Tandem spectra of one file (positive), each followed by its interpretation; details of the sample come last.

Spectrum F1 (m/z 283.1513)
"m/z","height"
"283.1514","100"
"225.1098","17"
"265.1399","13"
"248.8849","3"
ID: Ion formula probably C13H24NaO5+. A better scan would help confirm this. Estimated probability 0.70. tR 152 s.
Fragment ions: 225.1098 C10H18NaO4+ (C3H6O lost) | 283.1514 C13H24NaO5+ precursor

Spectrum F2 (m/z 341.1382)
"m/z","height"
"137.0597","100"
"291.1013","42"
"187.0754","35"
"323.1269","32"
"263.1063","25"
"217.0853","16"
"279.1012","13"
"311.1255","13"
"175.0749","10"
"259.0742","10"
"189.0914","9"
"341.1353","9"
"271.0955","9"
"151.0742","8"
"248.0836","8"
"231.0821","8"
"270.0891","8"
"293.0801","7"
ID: [M+H-H2O]+ of C20H22O6, probably pinoresinol, COc1cc(C2OCC3C(c4ccc(O)c(OC)c4)OCC23)ccc1O. tR 157 s.

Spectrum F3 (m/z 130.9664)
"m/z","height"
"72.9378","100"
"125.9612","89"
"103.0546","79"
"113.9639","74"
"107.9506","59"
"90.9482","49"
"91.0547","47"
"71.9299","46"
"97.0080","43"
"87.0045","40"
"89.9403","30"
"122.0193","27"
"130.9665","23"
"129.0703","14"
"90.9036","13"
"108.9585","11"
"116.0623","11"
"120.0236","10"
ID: Reads as iron adduct ion (FeC2H5NO2+). Estimated probability 0.97. tR 158 s.

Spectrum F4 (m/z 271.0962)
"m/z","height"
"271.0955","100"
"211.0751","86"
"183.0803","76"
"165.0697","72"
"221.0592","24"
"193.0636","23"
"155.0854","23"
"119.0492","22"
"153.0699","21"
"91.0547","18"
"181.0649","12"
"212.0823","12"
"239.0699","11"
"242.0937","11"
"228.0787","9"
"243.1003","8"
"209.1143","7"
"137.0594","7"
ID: Losses from the precursor: CH4O to 239.0699, C2H4O2 to 211.0751. Low-mass fragments fit 155.0854 C12H11+, 91.0547 C7H7+. Often a marker: 91.0547 (benzyl or tropylium); isomers are possible. No confident formula. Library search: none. tR 159 s.

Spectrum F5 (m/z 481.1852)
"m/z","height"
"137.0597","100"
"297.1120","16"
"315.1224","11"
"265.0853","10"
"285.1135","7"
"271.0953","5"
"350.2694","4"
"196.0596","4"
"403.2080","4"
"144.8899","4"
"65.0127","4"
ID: Ion formula probably C27H29O8+. Estimated probability 0.86. tR 160 s.
Fragment ions: 137.0597 C8H9O2+ | 285.1135 C17H17O4+ | 297.1120 C18H17O4+

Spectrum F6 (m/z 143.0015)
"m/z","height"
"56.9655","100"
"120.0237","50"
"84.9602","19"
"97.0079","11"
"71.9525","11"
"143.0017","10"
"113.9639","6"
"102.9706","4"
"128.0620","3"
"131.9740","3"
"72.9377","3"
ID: Reads as calcium adduct ion (CaC4H7O3+). Estimated probability 0.58. tR 161 s.

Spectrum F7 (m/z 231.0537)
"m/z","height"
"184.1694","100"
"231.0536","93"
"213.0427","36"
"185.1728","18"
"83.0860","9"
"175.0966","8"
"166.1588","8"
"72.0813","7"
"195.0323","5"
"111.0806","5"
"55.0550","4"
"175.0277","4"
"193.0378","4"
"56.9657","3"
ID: Reads as metal adduct ion. A better scan would help confirm this. Estimated probability 0.93. tR 163 s.

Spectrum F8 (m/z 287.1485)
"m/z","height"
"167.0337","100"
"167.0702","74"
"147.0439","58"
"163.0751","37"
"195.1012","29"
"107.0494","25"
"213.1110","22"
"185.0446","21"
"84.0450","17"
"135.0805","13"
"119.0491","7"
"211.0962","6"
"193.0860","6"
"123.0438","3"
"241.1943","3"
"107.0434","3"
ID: Ion formula probably C14H23O6+. Another ion of the same compound would help confirm this. Estimated probability 0.53. tR 163 s.
Fragment ions: 107.0494 C7H7O+ | 119.0491 C8H7O+ | 135.0805 C9H11O+ | 147.0439 C9H7O2+ | 167.0702 C9H11O3+ | 185.0446 C8H9O5+ | 193.0860 C11H13O3+ (C3H10O3 lost) | 195.1012 C11H15O3+ (C3H8O3 lost) | 211.0962 C11H15O4+ (C3H8O2 lost)

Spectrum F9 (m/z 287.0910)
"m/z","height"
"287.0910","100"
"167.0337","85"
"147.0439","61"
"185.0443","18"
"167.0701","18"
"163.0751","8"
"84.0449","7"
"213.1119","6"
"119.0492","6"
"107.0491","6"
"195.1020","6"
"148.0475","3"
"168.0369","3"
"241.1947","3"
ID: [M+H]+ of C16H14O5, probably Sakuranetin, COc1cc(O)c2c(c1)OC(c1ccc(O)cc1)CC2=O. Class: Flavonoids. Estimated probability 0.72. tR 164 s.
Candidates for C16H14O5 [M+H]+, with the chance of each: Sakuranetin, COc1cc(O)c2c(c1)OC(c1ccc(O)cc1)CC2=O (0.72) | something else (0.28)
Fragment ions: 107.0491 C7H7O+ | 119.0492 C8H7O+ | 147.0439 C9H7O2+ | 163.0751 C10H11O2+ | 167.0337 C8H7O4+ | 167.0701 C9H11O3+ | 185.0443 C8H9O5+ | 287.0910 C16H15O5+ precursor

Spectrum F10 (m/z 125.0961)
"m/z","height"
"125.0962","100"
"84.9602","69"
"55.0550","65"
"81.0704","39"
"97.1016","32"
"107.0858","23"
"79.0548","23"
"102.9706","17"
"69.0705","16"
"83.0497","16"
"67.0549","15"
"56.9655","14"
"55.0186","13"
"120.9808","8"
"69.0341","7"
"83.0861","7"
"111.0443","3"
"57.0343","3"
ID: Likely formula C8H12O ([M+H]+, ion C8H13O+). Estimated probability 0.79. tR 164 s.
Fragment ions: 55.0186 C3H3O+ (C5H10 lost) | 55.0550 C4H7+ (C4H6O lost) | 57.0343 C3H5O+ (C5H8 lost) | 67.0549 C5H7+ (C3H6O lost) | 69.0341 C4H5O+ (C4H8 lost) | 69.0705 C5H9+ (C3H4O lost) | 79.0548 C6H7+ (C2H6O lost) | 81.0704 C6H9+ (C2H4O lost) | 83.0497 C5H7O+ (C3H6 lost) | 83.0861 C6H11+ (C2H2O lost) | 97.1016 C7H13+ (CO lost) | 107.0858 C8H11+ (H2O lost) | 125.0962 C8H13O+ precursor

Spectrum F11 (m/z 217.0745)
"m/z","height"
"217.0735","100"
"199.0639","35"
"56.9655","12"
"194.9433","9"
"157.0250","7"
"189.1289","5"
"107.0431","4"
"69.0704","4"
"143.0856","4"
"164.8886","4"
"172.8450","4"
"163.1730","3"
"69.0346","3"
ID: Losses from the precursor: H2O to 199.0639. Low-mass fragments fit 143.0856 C11H11+, 69.0704 C5H9+. No confident formula. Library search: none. tR 166 s.

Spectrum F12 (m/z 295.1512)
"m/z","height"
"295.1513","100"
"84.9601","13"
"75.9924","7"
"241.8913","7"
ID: Ion formula probably C14H24NaO5+. Another ion of the same compound would help confirm this. tR 167 s.

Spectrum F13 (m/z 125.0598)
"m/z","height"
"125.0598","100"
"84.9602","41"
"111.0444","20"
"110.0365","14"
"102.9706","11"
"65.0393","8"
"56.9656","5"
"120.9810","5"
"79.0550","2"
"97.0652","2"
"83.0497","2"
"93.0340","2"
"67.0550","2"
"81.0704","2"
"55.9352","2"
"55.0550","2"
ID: The ion is C7H9O2+. tR 171 s.

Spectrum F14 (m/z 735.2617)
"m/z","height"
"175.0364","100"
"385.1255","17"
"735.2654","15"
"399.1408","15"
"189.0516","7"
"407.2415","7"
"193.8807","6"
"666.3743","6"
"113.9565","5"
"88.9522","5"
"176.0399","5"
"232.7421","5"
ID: Ion formula probably C37H44NaO14+. Estimated probability 0.66. tR 175 s.
Candidates for C37H44O14 [M+Na]+, with the chance of each: COc1cc(C(O)C(CO)Oc2ccc(C(O)C(CO)Oc3ccc(C(O)C(CO)c4ccc(O)c(OC)c4)cc3OC)cc2OC)ccc1O (0.13) | something else (0.87)
Fragment ions: 175.0364 C8H8NaO3+ | 385.1255 C19H22NaO7+ | 407.2415 C21H36NaO6+ | 735.2654 C37H44NaO14+ precursor

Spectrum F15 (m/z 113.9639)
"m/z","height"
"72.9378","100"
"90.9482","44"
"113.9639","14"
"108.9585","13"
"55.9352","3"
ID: Reads as iron adduct ion (FeC2H4NO+). Estimated probability 0.97. tR 177 s.

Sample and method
Instrument: Q Exactive
Method: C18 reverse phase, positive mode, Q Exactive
Run type: blank
Dataset: ONR Primary - Stool and Plasma
Accession: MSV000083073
